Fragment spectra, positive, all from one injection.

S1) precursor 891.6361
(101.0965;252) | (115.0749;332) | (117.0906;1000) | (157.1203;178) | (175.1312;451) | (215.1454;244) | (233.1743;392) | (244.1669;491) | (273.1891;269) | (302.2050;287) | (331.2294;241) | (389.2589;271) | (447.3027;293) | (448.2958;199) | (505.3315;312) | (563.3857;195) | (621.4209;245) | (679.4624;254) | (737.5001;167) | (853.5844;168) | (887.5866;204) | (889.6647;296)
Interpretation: Low-mass fragments fit 101.0965 C6H13O+. Retention 9.3 min.

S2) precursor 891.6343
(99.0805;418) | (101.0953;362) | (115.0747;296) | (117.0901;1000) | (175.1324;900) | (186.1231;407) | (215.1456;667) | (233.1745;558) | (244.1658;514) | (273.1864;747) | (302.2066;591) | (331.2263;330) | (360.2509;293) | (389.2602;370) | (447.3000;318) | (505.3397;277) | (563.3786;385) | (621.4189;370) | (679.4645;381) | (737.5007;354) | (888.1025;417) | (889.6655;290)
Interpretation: Low-mass fragments fit 99.0805 C6H11O+. Retention 9.3 min.

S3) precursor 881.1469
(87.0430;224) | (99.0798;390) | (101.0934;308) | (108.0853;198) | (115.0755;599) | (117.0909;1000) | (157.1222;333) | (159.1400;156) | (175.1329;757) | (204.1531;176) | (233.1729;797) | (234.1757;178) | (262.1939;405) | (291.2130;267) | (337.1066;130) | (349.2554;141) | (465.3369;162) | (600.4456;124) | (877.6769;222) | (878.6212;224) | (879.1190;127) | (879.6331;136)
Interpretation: Low-mass fragments fit 115.0755 C6H11O2+, 87.0430 C4H7O2+. Retention 9.3 min.

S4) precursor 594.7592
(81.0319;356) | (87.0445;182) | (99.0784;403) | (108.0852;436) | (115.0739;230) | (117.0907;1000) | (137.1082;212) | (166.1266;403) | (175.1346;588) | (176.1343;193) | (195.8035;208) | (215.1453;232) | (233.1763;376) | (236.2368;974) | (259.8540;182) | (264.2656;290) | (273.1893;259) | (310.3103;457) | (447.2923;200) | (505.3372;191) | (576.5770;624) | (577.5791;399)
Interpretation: Low-mass fragments fit 87.0445 C4H7O2+. Retention 9.3 min.

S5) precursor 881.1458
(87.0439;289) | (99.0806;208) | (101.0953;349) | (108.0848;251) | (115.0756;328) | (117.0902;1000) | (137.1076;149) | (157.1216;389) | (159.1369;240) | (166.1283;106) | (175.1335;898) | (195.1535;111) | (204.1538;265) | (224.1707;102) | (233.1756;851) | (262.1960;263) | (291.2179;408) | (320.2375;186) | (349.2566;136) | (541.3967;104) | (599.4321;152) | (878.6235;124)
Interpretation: Low-mass fragments fit 137.1076 C8H13N2+, 115.0756 C6H11O2+, 99.0806 C6H11O+, 87.0439 C4H7O2+. Retention 9.3 min.

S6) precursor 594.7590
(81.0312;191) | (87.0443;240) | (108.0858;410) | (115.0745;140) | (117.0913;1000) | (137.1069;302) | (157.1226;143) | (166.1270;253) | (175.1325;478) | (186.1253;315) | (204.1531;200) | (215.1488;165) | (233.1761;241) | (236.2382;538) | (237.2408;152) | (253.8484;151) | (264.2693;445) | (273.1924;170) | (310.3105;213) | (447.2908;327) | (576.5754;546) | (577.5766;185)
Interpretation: Low-mass fragments fit 157.1226 C9H17O2+, 137.1069 C8H13N2+, 117.0913 C6H13O2+, 87.0443 C4H7O2+. Retention 9.3 min.

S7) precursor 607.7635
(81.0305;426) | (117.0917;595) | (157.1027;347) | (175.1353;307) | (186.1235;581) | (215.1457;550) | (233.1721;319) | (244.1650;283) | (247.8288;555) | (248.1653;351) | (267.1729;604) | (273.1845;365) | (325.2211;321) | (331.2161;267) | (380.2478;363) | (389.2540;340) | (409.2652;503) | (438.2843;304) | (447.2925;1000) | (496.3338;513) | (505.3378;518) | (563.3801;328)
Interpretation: Low-mass fragments fit 117.0917 C6H13O2+. Retention 9.3 min.

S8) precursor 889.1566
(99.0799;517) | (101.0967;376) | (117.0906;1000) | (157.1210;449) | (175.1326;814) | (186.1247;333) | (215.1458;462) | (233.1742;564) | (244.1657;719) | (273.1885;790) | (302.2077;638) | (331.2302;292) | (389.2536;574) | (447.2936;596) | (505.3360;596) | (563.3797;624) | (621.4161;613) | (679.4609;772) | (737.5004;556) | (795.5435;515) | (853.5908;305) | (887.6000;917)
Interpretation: Low-mass fragments fit 101.0967 C6H13O+. Retention 9.3 min.

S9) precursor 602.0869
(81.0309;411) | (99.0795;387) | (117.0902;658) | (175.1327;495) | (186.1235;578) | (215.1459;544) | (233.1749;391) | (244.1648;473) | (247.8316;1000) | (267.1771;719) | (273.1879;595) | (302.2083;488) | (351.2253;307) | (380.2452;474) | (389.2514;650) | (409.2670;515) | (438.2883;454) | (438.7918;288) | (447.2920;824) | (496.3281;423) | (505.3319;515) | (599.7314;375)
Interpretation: Unknown. Retention 9.3 min.

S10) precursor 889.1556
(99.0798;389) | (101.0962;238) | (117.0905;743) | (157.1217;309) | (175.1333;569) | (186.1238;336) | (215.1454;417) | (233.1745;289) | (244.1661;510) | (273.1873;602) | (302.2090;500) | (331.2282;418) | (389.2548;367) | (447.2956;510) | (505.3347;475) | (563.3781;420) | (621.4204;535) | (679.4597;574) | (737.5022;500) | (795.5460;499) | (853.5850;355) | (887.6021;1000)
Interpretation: Low-mass fragments fit 101.0962 C6H13O+. Retention 9.4 min.

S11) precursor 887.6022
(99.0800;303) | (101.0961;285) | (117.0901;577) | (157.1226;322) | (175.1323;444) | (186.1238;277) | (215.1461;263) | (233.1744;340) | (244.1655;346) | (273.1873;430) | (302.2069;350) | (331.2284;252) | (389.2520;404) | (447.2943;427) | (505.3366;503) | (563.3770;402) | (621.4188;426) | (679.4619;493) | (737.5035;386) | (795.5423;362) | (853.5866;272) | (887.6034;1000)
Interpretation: Low-mass fragments fit 157.1226 C9H17O2+, 101.0961 C6H13O+. Retention 9.4 min.

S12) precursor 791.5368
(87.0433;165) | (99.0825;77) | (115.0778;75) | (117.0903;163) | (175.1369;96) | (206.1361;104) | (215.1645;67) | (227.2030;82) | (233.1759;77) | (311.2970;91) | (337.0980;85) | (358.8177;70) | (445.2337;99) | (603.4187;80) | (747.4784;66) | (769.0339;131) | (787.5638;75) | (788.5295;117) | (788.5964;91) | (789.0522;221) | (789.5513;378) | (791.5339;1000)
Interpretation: Low-mass fragments fit 87.0433 C4H7O2+. Retention 9.4 min.

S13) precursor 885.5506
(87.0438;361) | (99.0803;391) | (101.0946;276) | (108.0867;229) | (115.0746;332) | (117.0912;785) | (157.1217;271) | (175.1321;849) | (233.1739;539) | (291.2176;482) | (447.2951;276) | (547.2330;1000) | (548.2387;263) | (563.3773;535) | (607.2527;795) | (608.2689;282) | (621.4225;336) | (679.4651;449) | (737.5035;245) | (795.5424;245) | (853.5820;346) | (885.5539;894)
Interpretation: C55H73N4O6+; most likely C55H72N4O6 as [M+H]+. No structure assigned. Likely class: Tetrapyrroles and derivatives. Retention 9.4 min.
Chance of each structure for C55H72N4O6 [M+H]+: C=CC1=C(C)C2=NC1=CC1=NC(=C(CC)C1=CO)C=c1[nH]c3c(c1C)C(=O)C(C(=O)OC)C=3C1=NC(=C2)C(C)C1CCC(=O)OCC=C(C)CCCC(C)CCCC(C)CCCC(C)C 0.16 | C=CC1=C(C)C2=NC1=CC1=NC(=CC3=NC4=C(C5=NC(=C2)C(C)C5CCC(=O)OCC=C(C)CCCC(C)CCCC(C)CCCC(C)C)C(O)(C(=O)OC)C(=O)C4=C3C)C(CC)=C1C 0.07 | C=CC1=C2C=C3N=C(C=c4[nH]c5c(c4C)C(=O)C(C(=O)OC)C=5C4=NC(=CC(=N2)C1=CO)C(C)C4CCC(=O)OCC=C(C)CCCC(C)CCCC(C)CCCC(C)C)C(CC)=C3C 0.03 | something else 0.74

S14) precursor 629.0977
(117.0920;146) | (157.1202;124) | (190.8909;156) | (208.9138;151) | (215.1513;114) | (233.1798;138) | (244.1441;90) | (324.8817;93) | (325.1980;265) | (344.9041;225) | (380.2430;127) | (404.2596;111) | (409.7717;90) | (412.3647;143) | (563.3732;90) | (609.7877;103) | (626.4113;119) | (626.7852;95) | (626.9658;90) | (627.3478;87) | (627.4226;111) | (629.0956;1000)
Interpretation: Likely inorganic or metal-containing ion. This scan alone may not settle the call. Retention 9.4 min.

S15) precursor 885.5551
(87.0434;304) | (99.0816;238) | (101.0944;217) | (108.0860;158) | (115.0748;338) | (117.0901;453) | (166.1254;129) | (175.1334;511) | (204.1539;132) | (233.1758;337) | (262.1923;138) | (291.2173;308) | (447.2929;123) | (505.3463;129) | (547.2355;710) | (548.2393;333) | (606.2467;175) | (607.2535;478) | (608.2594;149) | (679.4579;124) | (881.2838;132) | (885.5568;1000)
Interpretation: C55H73N4O6+; most likely C55H72N4O6 as [M+H]+. No structure assigned. Likely class: Tetrapyrroles and derivatives. Retention 9.4 min.
Chance of each structure for C55H72N4O6 [M+H]+: C=CC1=C(C)C2=NC1=CC1=NC(=C(CC)C1=CO)C=c1[nH]c3c(c1C)C(=O)C(C(=O)OC)C=3C1=NC(=C2)C(C)C1CCC(=O)OCC=C(C)CCCC(C)CCCC(C)CCCC(C)C 0.16 | C=CC1=C(C)C2=NC1=CC1=NC(=CC3=NC4=C(C5=NC(=C2)C(C)C5CCC(=O)OCC=C(C)CCCC(C)CCCC(C)CCCC(C)C)C(O)(C(=O)OC)C(=O)C4=C3C)C(CC)=C1C 0.07 | C=CC1=C2C=C3N=C(C=c4[nH]c5c(c4C)C(=O)C(C(=O)OC)C=5C4=NC(=CC(=N2)C1=CO)C(C)C4CCC(=O)OCC=C(C)CCCC(C)CCCC(C)CCCC(C)C)C(CC)=C3C 0.03 | something else 0.74

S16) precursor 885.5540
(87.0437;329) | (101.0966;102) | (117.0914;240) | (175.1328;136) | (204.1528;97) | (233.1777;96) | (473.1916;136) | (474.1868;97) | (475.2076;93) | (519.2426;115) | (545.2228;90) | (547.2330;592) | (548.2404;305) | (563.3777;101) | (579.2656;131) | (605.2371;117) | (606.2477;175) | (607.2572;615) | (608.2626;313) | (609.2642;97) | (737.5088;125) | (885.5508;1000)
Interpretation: C55H73N4O6+; most likely C55H72N4O6 as [M+H]+. No structure assigned. Retention 9.5 min.
Chance of each structure for C55H72N4O6 [M+H]+: Pheophytin-b, C=Cc1c(C)c2cc3nc(c4c5[nH]c(cc6nc(cc1[nH]2)C(C=O)=C6CC)c(C)c5C(=O)C4C(=O)OC)C(CCC(=O)OCC=C(C)CCCC(C)CCCC(C)CCCC(C)C)C3C 0.20 | C=CC1=C(C)c2cc3[nH]c(c4c5nc(cc6[nH]c(cc1n2)c(C=O)c6CC)C(C)=C5C(=O)C4C(=O)OC)C(CCC(=O)OCC=C(C)CCCC(C)CCCC(C)CCCC(C)C)C3C 0.09 | C=CC1=C(C)C2=NC1=CC1=NC(=C(CC)C1=CO)C=c1[nH]c3c(c1C)C(=O)C(C(=O)OC)C=3C1=NC(=C2)C(C)C1CCC(=O)OCC=C(C)CCCC(C)CCCC(C)CCCC(C)C 0.04 | C=Cc1c(C=O)c2cc3nc(c4c5[nH]c(cc6nc(cc1[nH]2)C(C)=C6CC)c(C)c5C(O)=C4C(=O)OC)C(CCC(=O)OCC=C(C)CCCC(C)CCCC(C)CCCC(C)C)C3C 0.04 | C=Cc1c(C=O)c2cc3nc(c4c5[nH]c(cc6nc(cc1[nH]2)C(C)=C6CC)c(C)c5C(=O)C4C(=O)OC)C(CCC(=O)OCC=C(C)CCCC(C)CCCC(C)CCCC(C)C)C3C 0.03 | something else 0.60

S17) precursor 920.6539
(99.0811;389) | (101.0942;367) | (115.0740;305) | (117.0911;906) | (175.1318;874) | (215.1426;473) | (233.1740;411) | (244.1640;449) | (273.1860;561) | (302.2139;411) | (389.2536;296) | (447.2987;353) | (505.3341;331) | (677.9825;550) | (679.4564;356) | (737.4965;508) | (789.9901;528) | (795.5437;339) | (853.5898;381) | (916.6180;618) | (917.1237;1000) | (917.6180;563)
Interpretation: Low-mass fragments fit 117.0911 C6H13O2+, 99.0811 C6H11O+. Retention 9.5 min.

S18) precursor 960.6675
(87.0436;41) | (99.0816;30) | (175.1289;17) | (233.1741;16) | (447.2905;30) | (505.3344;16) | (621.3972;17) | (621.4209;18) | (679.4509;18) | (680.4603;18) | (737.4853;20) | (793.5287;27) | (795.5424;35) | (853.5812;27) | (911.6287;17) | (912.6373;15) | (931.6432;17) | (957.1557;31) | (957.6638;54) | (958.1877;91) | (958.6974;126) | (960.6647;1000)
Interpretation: Low-mass fragments fit 87.0436 C4H7O2+. Retention 9.7 min.

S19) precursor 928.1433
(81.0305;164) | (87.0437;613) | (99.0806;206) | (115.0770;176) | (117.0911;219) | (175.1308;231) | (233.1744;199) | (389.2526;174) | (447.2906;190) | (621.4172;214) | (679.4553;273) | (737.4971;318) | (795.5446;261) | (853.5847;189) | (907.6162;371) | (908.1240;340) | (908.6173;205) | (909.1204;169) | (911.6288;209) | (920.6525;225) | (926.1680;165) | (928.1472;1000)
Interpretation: Low-mass fragments fit 117.0911 C6H13O2+, 99.0806 C6H11O+, 87.0437 C4H7O2+. Retention 9.7 min.

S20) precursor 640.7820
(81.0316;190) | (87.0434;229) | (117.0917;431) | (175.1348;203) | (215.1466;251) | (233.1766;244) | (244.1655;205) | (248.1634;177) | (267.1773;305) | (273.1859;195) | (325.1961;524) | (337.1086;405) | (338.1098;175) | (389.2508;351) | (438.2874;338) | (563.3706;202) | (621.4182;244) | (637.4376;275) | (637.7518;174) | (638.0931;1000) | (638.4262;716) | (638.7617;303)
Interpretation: Low-mass fragments fit 117.0917 C6H13O2+, 87.0434 C4H7O2+. Retention 9.7 min.

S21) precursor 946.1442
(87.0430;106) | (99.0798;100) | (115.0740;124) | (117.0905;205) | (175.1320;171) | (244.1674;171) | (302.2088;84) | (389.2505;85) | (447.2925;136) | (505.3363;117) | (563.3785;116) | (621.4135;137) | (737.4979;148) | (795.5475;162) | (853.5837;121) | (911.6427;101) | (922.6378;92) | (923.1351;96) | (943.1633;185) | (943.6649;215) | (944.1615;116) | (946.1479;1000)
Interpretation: Low-mass fragments fit 87.0430 C4H7O2+. Retention 9.7 min.

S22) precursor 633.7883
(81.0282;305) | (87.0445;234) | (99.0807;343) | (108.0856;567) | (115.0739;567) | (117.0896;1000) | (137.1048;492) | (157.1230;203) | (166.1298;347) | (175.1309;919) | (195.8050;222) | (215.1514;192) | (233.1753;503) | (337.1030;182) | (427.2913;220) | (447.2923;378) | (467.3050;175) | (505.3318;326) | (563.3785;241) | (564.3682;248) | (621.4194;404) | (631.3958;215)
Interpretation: Low-mass fragments fit 157.1230 C9H17O2+, 99.0807 C6H11O+, 87.0445 C4H7O2+. Retention 9.7 min.

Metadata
Organism or sample type: Homo sapiens
MS platform: maXis
Sample metadata: material: feces
Title: Danone fermentation study
MassIVE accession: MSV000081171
